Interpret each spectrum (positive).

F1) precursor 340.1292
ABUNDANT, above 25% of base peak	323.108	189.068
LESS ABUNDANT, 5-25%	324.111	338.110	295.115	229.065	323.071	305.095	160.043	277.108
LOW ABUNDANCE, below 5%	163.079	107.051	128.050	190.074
Ion formula probably C18H18N3O4+. A better scan would help confirm this. Elutes at 0.8 min.

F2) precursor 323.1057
ABUNDANT, above 25% of base peak	323.106 [precursor]	189.071 [C7H13N2O2S+]	133.027
LESS ABUNDANT, 5-25%	128.055	295.111 [C14H19N2O3S+ loss of CO]	305.109	277.107	174.058 [C7H12NO2S+]	191.068	209.091 [C10H13N2O3+]	123.064	162.058 [C6H12NO2S+]	194.891	230.065 [C13H12NOS+ loss of C2H7NO3]
Ion C15H19N2O4S+, likely [M+H]+ of C15H18N2O4S; structure open. A better scan would help confirm this. Elutes at 0.9 min.

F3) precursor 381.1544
ABUNDANT, above 25% of base peak	364.128 [C20H18N3O4+ loss of NH3]	336.137 [C19H18N3O3+ loss of CH3NO]	215.082 [C12H11N2O2+]	230.093 [C12H12N3O2+]
LESS ABUNDANT, 5-25%	365.132	197.072 [C12H9N2O+]	188.091	203.079 [C6H11N4O4+]	231.100	187.096	190.069	314.159	366.128	216.086
Ion C20H21N4O4+, likely [M+H]+ of C20H20N4O4; structure open. A better scan would help confirm this. Elutes at 1.5 min.

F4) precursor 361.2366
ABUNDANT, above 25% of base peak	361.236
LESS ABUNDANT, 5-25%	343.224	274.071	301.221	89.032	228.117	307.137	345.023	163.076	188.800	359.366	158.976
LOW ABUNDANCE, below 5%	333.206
Ion formula probably C22H33O4+. Elutes at 6.9 min.

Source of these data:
Organism or sample type: Homo sapiens
Acquired on: impact
Preparation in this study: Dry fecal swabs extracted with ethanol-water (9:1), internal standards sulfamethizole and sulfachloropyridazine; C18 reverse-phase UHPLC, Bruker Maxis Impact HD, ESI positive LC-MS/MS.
Extract: ethanol-water (9:1)
Material: feces
Method: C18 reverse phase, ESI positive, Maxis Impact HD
Time: day 2
Clinical group: healthy
Data set: Malawi Legume Study
Keywords: Stool, metabolomics
